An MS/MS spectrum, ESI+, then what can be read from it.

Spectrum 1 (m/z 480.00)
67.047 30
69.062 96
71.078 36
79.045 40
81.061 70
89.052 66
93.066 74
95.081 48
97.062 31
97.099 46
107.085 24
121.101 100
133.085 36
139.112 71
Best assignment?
By mass alone: 139.112 C9H15O+, 121.101 C9H13+, 107.085 C8H11+. No confident formula. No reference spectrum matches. RT 20.3 min.

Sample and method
Species named by the depositors: Water
Study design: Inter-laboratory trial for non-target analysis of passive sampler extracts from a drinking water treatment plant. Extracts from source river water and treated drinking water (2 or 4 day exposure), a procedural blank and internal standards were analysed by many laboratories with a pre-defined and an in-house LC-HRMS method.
Method: in-house method, reversed-phase LC-HRMS
Material: river water passive sampler extract
Tags: Network
MassIVE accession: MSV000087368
